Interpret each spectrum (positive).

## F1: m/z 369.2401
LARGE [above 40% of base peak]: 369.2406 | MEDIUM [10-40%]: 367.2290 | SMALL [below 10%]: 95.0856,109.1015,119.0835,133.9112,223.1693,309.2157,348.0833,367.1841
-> Ion formula probably C22H34NaO3+. A better scan would help confirm this. RT = 633 s

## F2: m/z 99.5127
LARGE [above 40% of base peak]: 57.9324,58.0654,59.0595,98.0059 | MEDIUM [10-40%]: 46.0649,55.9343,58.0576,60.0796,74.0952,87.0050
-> Unknown. RT = 648 s

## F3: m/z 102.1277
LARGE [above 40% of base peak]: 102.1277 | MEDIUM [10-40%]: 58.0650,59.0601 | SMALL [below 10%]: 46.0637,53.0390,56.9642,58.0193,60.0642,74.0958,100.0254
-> Composition C6H16N+; not identified further. A better scan would help confirm this. RT = 629 s

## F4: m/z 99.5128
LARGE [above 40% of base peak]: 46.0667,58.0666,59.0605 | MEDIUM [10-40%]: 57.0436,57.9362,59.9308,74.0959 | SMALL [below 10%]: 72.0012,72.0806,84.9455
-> No annotation. RT = 649 s

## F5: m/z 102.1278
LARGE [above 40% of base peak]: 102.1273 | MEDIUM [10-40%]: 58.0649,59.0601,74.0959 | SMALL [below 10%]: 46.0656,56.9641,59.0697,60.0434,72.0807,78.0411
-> [M+H]+ of C6H15N; best candidate, uncertain: Triethylamine, CCN(CC)CC. Likely class: Organonitrogen compounds. A better scan would help confirm this. RT = 638 s.
Fragment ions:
102.1273 = precursor
74.0959 = C4H12N+ loss of C2H4
72.0807 = C4H10N+ loss of C2H6
58.0649 = C3H8N+ loss of C3H8
46.0656 = C2H8N+ loss of C4H8
Candidates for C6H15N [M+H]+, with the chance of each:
Triethylamine, CCN(CC)CC, p=61%
other, p=39%

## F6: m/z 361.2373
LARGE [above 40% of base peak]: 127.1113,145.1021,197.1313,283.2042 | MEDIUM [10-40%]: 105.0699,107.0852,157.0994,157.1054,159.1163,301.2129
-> Composition C22H33O4+; not identified further. RT = 637 s.
Fragment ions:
283.2042 = C20H27O+ loss of C2H6O3
159.1163 = C12H15+
145.1021 = C11H13+
127.1113 = C8H15O+
107.0852 = C8H11+
105.0699 = C8H9+

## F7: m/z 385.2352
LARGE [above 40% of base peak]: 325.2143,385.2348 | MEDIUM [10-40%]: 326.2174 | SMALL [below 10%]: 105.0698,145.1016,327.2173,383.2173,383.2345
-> Ion formula probably C22H34NaO4+. RT = 585 s.
Fragment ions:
385.2348 = precursor
325.2143 = C20H30NaO2+ loss of C2H4O2

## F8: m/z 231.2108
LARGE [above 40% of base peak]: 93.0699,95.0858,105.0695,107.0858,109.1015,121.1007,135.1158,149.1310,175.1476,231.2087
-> Losses from the precursor: C4H8 to 175.1476. Formula candidates: C17H27+ (67% of fragment height). If C17H27+: fragments: 175.1476 C13H19+, 121.1007 C9H13+, 109.1015 C8H13+, 107.0858 C8H11+, 105.0695 C8H9+, 95.0858 C7H11+, 93.0699 C7H9+. RT = 622 s

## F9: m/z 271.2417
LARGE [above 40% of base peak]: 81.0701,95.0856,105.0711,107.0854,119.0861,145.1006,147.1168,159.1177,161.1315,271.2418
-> Composition C20H31+; not identified further. RT = 648 s.
Fragment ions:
271.2418 = precursor
161.1315 = C12H17+ loss of C8H14
159.1177 = C12H15+ loss of C8H16
147.1168 = C11H15+ loss of C9H16
145.1006 = C11H13+ loss of C9H18
119.0861 = C9H11+ loss of C11H20
107.0854 = C8H11+ loss of C12H20
95.0856 = C7H11+ loss of C13H20
81.0701 = C6H9+ loss of C14H22

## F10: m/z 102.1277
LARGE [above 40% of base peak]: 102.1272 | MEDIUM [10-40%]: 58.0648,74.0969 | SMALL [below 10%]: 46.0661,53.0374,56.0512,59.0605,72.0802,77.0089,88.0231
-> [M+H]+ of C6H15N; best candidate, uncertain: Triethylamine, CCN(CC)CC. Likely class: Organonitrogen compounds. A better scan would help confirm this. RT = 628 s.
Fragment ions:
102.1272 = precursor
74.0969 = C4H12N+ loss of C2H4
72.0802 = C4H10N+ loss of C2H6
58.0648 = C3H8N+ loss of C3H8
46.0661 = C2H8N+ loss of C4H8
Candidates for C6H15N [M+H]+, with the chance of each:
Triethylamine, CCN(CC)CC, p=61%
other, p=39%

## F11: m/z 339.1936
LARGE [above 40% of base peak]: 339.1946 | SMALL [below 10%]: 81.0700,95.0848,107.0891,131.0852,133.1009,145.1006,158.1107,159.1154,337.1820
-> Composition C20H28NaO3+; not identified further. This ion alone may not settle the call. RT = 575 s

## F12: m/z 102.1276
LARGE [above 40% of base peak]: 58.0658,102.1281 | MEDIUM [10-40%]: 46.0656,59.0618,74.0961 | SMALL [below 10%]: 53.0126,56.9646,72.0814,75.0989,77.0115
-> [M+H]+ of C6H15N, probably Triethylamine, CCN(CC)CC. Likely class: Organonitrogen compounds. RT = 626 s.
Fragment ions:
102.1281 = precursor
74.0961 = C4H12N+ loss of C2H4
72.0814 = C4H10N+ loss of C2H6
58.0658 = C3H8N+ loss of C3H8
46.0656 = C2H8N+ loss of C4H8
Candidates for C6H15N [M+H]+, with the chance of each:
Triethylamine, CCN(CC)CC, p=81%
other, p=19%

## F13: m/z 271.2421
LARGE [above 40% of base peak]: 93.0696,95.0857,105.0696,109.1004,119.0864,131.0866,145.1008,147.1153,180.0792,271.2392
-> Formula candidates: C20H31+ (57% of fragment height). If C20H31+: fragments: 145.1008 C11H13+, 119.0864 C9H11+, 109.1004 C8H13+, 105.0696 C8H9+, 95.0857 C7H11+, 93.0696 C7H9+. RT = 614 s

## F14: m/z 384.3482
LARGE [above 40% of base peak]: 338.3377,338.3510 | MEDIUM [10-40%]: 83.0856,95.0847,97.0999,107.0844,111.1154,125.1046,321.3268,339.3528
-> Composition C23H46NO3+; not identified further. A better scan would help confirm this. RT = 647 s

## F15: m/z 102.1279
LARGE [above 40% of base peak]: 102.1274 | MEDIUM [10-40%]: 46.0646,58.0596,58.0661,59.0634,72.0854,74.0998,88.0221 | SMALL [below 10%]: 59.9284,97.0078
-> Composition C6H16N+; not identified further. A better scan would help confirm this. RT = 584 s

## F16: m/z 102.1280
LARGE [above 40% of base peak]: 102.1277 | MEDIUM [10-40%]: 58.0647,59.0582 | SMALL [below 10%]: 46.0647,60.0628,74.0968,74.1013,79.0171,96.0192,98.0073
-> Composition C6H16N+; not identified further. A better scan would help confirm this. RT = 615 s

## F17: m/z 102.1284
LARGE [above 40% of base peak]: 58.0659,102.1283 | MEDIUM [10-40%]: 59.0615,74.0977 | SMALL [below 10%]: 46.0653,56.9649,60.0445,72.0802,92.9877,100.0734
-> Losses from the precursor: C2H4 to 74.0977, C4H8 to 46.0653. By mass alone: 72.0802 C4H10N+, 58.0659 C3H8N+, 46.0653 C2H8N+. RT = 614 s

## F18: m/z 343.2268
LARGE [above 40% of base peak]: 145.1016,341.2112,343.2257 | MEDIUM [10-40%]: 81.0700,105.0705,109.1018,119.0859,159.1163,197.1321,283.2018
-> Composition C22H31O3+; not identified further. RT = 583 s

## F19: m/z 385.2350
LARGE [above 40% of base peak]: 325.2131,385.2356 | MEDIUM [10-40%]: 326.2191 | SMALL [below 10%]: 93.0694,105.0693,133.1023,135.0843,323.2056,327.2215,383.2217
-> C22H34NaO4+; most likely C22H34O4 as [M+Na]+. No structure assigned. Likely class: Prenol lipids. RT = 584 s.
Fragment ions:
385.2356 = precursor
325.2131 = C20H30NaO2+ loss of C2H4O2
105.0693 = C8H9+
93.0694 = C7H9+

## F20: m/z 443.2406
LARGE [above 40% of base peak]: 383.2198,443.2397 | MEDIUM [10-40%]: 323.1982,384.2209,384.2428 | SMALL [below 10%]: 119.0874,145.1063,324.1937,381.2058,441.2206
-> Ion formula probably C24H36NaO6+. RT = 595 s.
Fragment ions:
443.2397 = precursor
383.2198 = C22H32NaO4+ loss of C2H4O2
323.1982 = C20H28NaO2+ loss of C4H8O4

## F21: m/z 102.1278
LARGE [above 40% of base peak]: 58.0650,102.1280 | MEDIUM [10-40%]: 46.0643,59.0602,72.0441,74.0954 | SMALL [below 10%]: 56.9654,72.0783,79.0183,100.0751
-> [M+H]+ of C6H15N; best candidate, uncertain: Triethylamine, CCN(CC)CC. Likely class: Organonitrogen compounds. A better scan would help confirm this. RT = 606 s.
Fragment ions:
102.1280 = precursor
74.0954 = C4H12N+ loss of C2H4
58.0650 = C3H8N+ loss of C3H8
46.0643 = C2H8N+ loss of C4H8
Candidates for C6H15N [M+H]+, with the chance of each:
Triethylamine, CCN(CC)CC, p=63%
other, p=37%

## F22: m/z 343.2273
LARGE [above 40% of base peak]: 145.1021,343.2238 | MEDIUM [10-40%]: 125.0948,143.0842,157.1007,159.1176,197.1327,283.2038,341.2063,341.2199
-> By mass alone: 159.1176 C12H15+, 157.1007 C12H13+. RT = 582 s

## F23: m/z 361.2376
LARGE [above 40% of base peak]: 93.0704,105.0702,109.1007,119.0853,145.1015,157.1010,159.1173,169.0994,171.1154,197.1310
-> Composition C22H33O4+; not identified further. RT = 599 s.
Fragment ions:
159.1173 = C12H15+
157.1010 = C12H13+
145.1015 = C11H13+
119.0853 = C9H11+
109.1007 = C8H13+
105.0702 = C8H9+
93.0704 = C7H9+

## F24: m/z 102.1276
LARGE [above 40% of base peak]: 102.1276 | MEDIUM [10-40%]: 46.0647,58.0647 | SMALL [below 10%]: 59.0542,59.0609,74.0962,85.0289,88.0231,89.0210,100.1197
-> [M+H]+ of C6H15N; best candidate, uncertain: Triethylamine, CCN(CC)CC. Likely class: Organonitrogen compounds. RT = 638 s.
Fragment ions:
102.1276 = precursor
74.0962 = C4H12N+ loss of C2H4
58.0647 = C3H8N+ loss of C3H8
46.0647 = C2H8N+ loss of C4H8
Candidates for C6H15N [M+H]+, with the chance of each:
Triethylamine, CCN(CC)CC, p=63%
other, p=37%

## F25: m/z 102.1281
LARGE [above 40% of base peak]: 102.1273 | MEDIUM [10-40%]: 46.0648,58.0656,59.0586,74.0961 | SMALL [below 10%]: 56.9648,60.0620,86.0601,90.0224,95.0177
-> [M+H]+ of C6H15N; best candidate, uncertain: Triethylamine, CCN(CC)CC. Likely class: Organonitrogen compounds. RT = 588 s.
Fragment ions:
102.1273 = precursor
74.0961 = C4H12N+ loss of C2H4
58.0656 = C3H8N+ loss of C3H8
46.0648 = C2H8N+ loss of C4H8
Candidates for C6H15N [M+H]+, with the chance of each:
Triethylamine, CCN(CC)CC, p=62%
other, p=38%

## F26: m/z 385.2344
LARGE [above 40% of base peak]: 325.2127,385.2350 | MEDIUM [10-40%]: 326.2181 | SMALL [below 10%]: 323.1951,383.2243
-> Ion formula probably C22H34NaO4+. RT = 586 s.
Fragment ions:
385.2350 = precursor
325.2127 = C20H30NaO2+ loss of C2H4O2

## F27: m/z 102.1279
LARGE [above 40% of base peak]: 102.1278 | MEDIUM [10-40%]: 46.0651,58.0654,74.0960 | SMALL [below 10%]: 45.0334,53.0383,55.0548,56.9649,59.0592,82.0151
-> [M+H]+ of C6H15N; best candidate, uncertain: Triethylamine, CCN(CC)CC. Likely class: Organonitrogen compounds. RT = 602 s.
Fragment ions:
102.1278 = precursor
74.0960 = C4H12N+ loss of C2H4
58.0654 = C3H8N+ loss of C3H8
55.0548 = C4H7+ loss of C2H9N
46.0651 = C2H8N+ loss of C4H8
Candidates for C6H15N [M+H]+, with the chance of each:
Triethylamine, CCN(CC)CC, p=60%
other, p=40%

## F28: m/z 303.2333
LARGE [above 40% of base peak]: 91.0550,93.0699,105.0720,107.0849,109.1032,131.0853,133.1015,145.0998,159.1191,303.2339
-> Ion formula probably C20H31O2+. A better scan would help confirm this. RT = 646 s

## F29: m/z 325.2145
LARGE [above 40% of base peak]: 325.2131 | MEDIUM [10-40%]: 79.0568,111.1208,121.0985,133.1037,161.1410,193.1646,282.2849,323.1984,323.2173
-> Unknown. RT = 632 s

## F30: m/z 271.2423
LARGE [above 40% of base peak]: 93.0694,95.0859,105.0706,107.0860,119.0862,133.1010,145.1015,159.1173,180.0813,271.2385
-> By mass alone: 159.1173 C12H15+, 145.1015 C11H13+, 133.1010 C10H13+, 119.0862 C9H11+, 107.0860 C8H11+, 105.0706 C8H9+, 95.0859 C7H11+, 93.0694 C7H9+. RT = 616 s

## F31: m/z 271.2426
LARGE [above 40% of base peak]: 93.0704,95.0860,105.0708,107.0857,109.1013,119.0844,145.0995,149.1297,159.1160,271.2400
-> By mass alone: 159.1160 C12H15+, 109.1013 C8H13+, 107.0857 C8H11+, 95.0860 C7H11+, 93.0704 C7H9+. RT = 637 s

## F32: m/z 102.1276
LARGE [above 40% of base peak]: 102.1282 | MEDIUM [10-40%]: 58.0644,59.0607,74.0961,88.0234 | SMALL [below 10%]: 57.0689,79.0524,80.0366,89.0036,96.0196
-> C6H16N+; most likely C6H15N as [M+H]+. No structure assigned. RT = 604 s

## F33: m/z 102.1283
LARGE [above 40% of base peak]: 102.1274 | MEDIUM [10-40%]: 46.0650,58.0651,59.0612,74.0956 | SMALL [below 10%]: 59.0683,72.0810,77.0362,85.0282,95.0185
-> Losses from the precursor: C4H8 to 46.0650. By mass alone: 74.0956 C4H12N+, 72.0810 C4H10N+, 58.0651 C3H8N+, 46.0650 C2H8N+. RT = 616 s

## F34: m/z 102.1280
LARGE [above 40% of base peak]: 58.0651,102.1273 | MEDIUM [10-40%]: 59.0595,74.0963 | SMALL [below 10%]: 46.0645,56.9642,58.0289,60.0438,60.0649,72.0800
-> [M+H]+ of C6H15N, probably Triethylamine, CCN(CC)CC. Likely class: Organonitrogen compounds. RT = 640 s.
Fragment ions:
102.1273 = precursor
74.0963 = C4H12N+ loss of C2H4
72.0800 = C4H10N+ loss of C2H6
58.0651 = C3H8N+ loss of C3H8
46.0645 = C2H8N+ loss of C4H8
Candidates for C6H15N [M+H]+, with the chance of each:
Triethylamine, CCN(CC)CC, p=82%
other, p=18%

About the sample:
Sample origin: Dictyotales
Instrument: UHPLC-ESI-MS qTof
Preparation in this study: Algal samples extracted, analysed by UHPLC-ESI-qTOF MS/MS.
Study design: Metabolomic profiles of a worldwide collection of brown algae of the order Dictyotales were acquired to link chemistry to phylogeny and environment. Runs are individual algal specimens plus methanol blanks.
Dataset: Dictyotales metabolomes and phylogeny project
